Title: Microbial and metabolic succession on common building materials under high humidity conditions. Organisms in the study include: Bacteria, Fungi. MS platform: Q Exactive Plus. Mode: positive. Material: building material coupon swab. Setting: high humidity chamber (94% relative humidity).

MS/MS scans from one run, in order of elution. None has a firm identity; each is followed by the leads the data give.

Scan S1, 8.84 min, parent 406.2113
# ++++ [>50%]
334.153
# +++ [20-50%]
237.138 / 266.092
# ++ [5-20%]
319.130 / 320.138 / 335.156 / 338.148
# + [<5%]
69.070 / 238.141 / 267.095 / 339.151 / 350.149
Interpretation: Composition C24H28N3O3+; not identified further. This scan alone may not settle the call.

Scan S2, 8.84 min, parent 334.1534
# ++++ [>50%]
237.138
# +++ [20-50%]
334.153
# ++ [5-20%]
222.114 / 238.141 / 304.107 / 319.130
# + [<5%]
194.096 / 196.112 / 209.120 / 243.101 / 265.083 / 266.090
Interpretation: Ion formula probably C20H20N3O2+. Possibly formed in the source.
Peaks: 237.138 = C16H17N2+ loss of C4H3NO2; 304.107 = C18H14N3O2+ loss of C2H6; 319.130 = C19H17N3O2+•; 334.153 = C20H20N3O2+ precursor

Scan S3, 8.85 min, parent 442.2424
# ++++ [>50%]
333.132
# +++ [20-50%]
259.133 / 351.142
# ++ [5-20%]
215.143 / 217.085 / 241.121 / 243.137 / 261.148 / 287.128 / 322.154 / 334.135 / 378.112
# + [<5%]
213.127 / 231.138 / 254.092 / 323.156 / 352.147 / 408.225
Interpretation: Ion C22H36NO8+, likely [M+NH4]+ of C22H32O8; structure open. Much of the strong signal is not assigned to this ion.

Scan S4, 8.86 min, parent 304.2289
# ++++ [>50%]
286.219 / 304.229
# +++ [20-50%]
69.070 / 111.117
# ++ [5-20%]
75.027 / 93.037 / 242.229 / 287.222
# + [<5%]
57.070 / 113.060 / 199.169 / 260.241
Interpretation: Precursor loses H2O to 286.219. Fragments with one fitting formula: 111.117 C8H15+, 69.070 C5H9+. Ranked ion formulas (unconfirmed): C16H34NO2S+ (77% of fragment height). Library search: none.

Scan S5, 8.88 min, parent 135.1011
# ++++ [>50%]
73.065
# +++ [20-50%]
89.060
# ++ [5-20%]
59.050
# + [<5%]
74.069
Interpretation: [M+H]+ of C6H14O3, probably 2-(2-Ethoxyethoxy)ethanol, CCOCCOCCO.
Peaks: 59.050 = C3H7O+ loss of C3H8O2; 73.065 = C4H9O+ loss of C2H6O2; 89.060 = C4H9O2+ loss of C2H6O
Structure candidates for C6H14O3 [M+H]+, most likely first: 2-(2-Ethoxyethoxy)ethanol, CCOCCOCCO, p=0.80; not listed, p=0.20

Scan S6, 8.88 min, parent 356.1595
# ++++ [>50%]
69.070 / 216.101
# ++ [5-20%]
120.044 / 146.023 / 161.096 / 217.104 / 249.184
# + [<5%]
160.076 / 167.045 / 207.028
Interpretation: [M+H]+ of C19H21N3O4; best candidate, uncertain: Golmaenone, C=CC(C)(C)C(=O)Nc1ccccc1C(=O)C=C1NC(=O)C(C)NC1=O.
Peaks: 69.070 = C5H9+; 120.044 = C7H6NO+; 160.076 = C10H10NO+; 161.096 = C11H13O+; 216.101 = C13H14NO2+
Structure candidates for C19H21N3O4 [M+H]+, most likely first: Golmaenone, C=CC(C)(C)C(=O)Nc1ccccc1C(=O)C=C1NC(=O)C(C)NC1=O, p=0.65; not listed, p=0.35

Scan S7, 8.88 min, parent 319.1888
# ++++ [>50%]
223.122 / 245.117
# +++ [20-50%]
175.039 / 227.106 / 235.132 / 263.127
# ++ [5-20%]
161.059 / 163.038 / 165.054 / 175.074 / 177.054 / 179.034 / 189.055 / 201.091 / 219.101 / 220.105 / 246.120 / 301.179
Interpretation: Ion C19H27O4+, likely [M+H]+ of C19H26O4; structure open.
Peaks: 161.059 = C10H9O2+; 163.038 = C9H7O3+; 165.054 = C9H9O3+; 175.039 = C10H7O3+; 175.074 = C11H11O2+; 177.054 = C10H9O3+; 179.034 = C9H7O4+; 189.055 = C11H9O3+; 201.091 = C13H13O2+; 219.101 = C13H15O3+; 235.132 = C14H19O3+ loss of C5H8O; 245.117 = C15H17O3+ loss of C4H10O; 263.127 = C15H19O4+ loss of C4H8; 301.179 = C19H25O3+ loss of H2O

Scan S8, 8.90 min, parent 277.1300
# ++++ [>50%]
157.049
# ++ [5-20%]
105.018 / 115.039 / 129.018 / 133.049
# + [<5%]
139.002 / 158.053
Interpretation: Ion C16H18N2NaO+, likely [M+Na]+ of C16H18N2O; structure open. This ion alone may not settle the call.
Peaks: 115.039 = C6H6NNa+•; 129.018 = C6H4NNaO+•; 157.049 = C8H8NNaO+•

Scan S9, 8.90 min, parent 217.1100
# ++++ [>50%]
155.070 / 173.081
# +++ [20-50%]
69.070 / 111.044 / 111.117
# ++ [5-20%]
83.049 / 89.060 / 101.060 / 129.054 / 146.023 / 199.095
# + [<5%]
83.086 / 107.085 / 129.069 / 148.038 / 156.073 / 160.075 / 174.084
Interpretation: Fragments with one fitting formula: 111.117 C8H15+, 83.049 C5H7O+, 69.070 C5H9+. Formula: undetermined. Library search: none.

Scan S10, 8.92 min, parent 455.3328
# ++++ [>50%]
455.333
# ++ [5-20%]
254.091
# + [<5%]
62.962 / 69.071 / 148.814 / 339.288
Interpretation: Ion formula probably C24H48NaO6+. This ion alone may not settle the call.

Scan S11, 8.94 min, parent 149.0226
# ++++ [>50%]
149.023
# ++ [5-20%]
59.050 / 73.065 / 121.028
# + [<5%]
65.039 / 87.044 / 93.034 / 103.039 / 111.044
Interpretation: Composition C8H5O3+; not identified further. Possibly formed in the source.

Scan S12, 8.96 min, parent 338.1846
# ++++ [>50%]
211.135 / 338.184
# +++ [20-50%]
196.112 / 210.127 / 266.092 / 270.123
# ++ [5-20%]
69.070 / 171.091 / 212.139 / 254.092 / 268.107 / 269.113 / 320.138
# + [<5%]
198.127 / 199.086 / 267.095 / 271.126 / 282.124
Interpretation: Ion C20H24N3O2+, likely [M+H]+ of C20H23N3O2; structure open. This scan alone may not settle the call.
Peaks: 69.070 = C5H9+; 171.091 = C11H11N2+; 196.112 = C14H14N+; 198.127 = C14H16N+; 199.086 = C12H11N2O+; 210.127 = C15H16N+; 211.135 = C15H17N+•; 254.092 = C14H12N3O2+ loss of C6H12; 266.092 = C15H12N3O2+ loss of C5H12; 268.107 = C15H14N3O2+ loss of C5H10; 270.123 = C15H16N3O2+ loss of C5H8; 282.124 = C16H16N3O2+ loss of C4H8; 338.184 = C20H24N3O2+ precursor

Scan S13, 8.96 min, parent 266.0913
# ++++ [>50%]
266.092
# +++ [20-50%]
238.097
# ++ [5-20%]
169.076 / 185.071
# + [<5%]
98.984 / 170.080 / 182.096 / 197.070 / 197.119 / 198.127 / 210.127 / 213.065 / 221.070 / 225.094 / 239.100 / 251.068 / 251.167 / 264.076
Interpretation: Ion C15H12N3O2+, likely [M+H]+ of C15H11N3O2; structure open. This scan alone may not settle the call.
Peaks: 169.076 = C11H9N2+ loss of C4H3NO2; 185.071 = C11H9N2O+ loss of C4H3NO; 197.070 = C12H9N2O+ loss of C3H3NO; 238.097 = C14H12N3O+ loss of CO; 266.092 = C15H12N3O2+ precursor
Structure candidates for C15H11N3O2 [M+H]+, most likely first: Cc1cc(=O)c2c(ccc3[nH]c(-c4ccco4)nc32)[nH]1, p=0.11; 7-amino-2-(2-aminophenyl)quinoline-5,8-dione, NC1=CC(=O)c2ccc(-c3ccccc3N)nc2C1=O, p=0.04; not listed, p=0.85

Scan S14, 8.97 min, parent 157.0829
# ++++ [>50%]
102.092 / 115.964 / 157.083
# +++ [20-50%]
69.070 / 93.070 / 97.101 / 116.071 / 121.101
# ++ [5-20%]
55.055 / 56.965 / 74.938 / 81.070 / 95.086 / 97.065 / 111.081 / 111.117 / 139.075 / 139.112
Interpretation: Ion formula probably C6H14NaO3+. This ion alone may not settle the call. Much of the strong signal is not assigned to this ion.

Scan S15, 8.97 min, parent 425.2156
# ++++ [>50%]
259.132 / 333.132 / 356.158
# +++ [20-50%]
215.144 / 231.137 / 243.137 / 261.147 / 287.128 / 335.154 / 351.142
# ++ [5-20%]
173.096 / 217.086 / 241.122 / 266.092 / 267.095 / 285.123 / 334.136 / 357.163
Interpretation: Ion formula probably C22H33O8+. This ion alone may not settle the call. Much of the strong signal is not assigned to this ion.

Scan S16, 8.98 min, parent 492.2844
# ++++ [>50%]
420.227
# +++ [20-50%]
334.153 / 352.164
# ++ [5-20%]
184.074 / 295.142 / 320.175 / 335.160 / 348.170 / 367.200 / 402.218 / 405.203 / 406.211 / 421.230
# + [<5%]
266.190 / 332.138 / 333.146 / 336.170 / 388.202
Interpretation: Ion C29H38N3O4+, likely [M+H]+ of C29H37N3O4; structure open. This scan alone may not settle the call.
Peaks: 266.190 = C19H24N+; 320.175 = C20H22N3O+; 332.138 = C20H18N3O2+; 336.170 = C20H22N3O2+; 348.170 = C21H22N3O2+; 367.200 = C22H27N2O3+; 388.202 = C24H26N3O2+; 402.218 = C25H28N3O2+ loss of C4H10O2; 406.211 = C24H28N3O3+ loss of C5H10O; 420.227 = C25H30N3O3+ loss of C4H8O

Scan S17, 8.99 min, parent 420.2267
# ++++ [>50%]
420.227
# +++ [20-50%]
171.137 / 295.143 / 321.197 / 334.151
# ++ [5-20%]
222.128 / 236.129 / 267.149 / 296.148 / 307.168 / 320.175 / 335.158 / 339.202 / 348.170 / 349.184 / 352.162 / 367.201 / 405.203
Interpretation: Ion formula probably C25H30N3O3+.
Peaks: 171.137 = C10H19O2+; 222.128 = C16H16N+; 267.149 = C17H19N2O+; 295.143 = C18H19N2O2+; 320.175 = C20H22N3O+; 321.197 = C21H25N2O+ loss of C4H5NO2; 348.170 = C21H22N3O2+ loss of C4H8O; 367.201 = C22H27N2O3+ loss of C3H3N; 405.203 = C24H27N3O3+•; 420.227 = C25H30N3O3+ precursor

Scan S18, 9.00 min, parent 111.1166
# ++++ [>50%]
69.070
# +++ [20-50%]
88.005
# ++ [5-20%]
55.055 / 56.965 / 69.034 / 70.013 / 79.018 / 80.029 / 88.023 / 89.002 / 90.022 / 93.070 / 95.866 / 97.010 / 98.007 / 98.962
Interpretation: Composition C8H15+; not identified further. This scan alone may not settle the call.
Peaks: 55.055 = C4H7+ loss of C4H8; 69.070 = C5H9+ loss of C3H6

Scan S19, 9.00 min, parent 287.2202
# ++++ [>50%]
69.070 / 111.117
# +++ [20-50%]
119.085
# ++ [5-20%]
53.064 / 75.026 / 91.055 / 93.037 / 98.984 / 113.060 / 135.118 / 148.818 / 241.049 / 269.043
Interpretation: Ion C16H31O4+, likely [M+H]+ of C16H30O4; structure open. This scan alone may not settle the call.
Peaks: 69.070 = C5H9+; 111.117 = C8H15+; 113.060 = C6H9O2+; 119.085 = C9H11+; 135.118 = C10H15+

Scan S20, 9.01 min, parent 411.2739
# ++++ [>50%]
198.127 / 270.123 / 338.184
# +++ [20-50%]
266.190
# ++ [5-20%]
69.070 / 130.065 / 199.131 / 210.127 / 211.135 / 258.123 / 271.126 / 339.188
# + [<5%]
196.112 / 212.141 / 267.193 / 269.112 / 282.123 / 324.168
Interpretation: Ion formula probably C24H35N4O2+. This ion alone may not settle the call.
Peaks: 69.070 = C5H9+; 130.065 = C9H8N+; 198.127 = C14H16N+; 210.127 = C15H16N+; 211.135 = C15H17N+•; 258.123 = C14H16N3O2+; 266.190 = C19H24N+; 270.123 = C15H16N3O2+; 282.123 = C16H16N3O2+

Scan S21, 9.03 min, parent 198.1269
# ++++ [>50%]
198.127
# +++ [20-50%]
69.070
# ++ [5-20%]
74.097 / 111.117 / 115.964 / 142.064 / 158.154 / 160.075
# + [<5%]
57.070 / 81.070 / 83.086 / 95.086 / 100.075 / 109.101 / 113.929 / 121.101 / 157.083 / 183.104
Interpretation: Ion formula probably C14H16N+. This scan alone may not settle the call.

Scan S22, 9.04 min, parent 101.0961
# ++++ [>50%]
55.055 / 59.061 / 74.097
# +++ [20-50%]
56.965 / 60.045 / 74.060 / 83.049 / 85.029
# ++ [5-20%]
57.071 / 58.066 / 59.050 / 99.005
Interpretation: Ion C6H13O+, likely [M+H]+ of C6H12O; structure open. Much of the strong signal is not assigned to this ion.

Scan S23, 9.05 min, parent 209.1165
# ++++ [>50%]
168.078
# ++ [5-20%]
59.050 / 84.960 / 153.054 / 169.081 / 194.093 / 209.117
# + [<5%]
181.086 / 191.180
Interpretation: [M+H]+ of C12H16O3; best candidate, uncertain: Elemicin, C=CCc1cc(OC)c(OC)c(OC)c1.
Peaks: 59.050 = C3H7O+; 153.054 = C8H9O3+ loss of C4H8; 168.078 = C9H12O3+•; 194.093 = C11H14O3+•; 209.117 = C12H17O3+ precursor
Structure candidates for C12H16O3 [M+H]+, most likely first: Elemicin, C=CCc1cc(OC)c(OC)c(OC)c1, p=0.50; gamma-Asarone, C=CCc1cc(OC)c(OC)cc1OC, p=0.22; not listed, p=0.28

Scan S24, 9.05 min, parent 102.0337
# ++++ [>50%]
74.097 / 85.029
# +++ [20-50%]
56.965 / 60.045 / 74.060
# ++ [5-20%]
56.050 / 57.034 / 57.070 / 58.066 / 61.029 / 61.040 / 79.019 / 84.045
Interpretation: Formula: undetermined. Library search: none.

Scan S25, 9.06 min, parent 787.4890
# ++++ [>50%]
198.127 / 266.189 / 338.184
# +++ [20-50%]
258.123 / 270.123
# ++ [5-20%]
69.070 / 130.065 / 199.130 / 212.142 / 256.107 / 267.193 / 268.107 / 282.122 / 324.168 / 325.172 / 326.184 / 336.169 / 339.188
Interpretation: Ion C48H63N6O4+, likely [2M+H]+ of C24H31N3O2; structure open. This ion alone may not settle the call.
Peaks: 69.070 = C5H9+; 130.065 = C9H8N+; 198.127 = C14H16N+; 212.142 = C15H18N+; 256.107 = C14H14N3O2+; 258.123 = C14H16N3O2+; 266.189 = C19H24N+; 270.123 = C15H16N3O2+; 324.168 = C17H20N6O+•; 326.184 = C14H24N5O4+; 338.184 = C18H22N6O+•
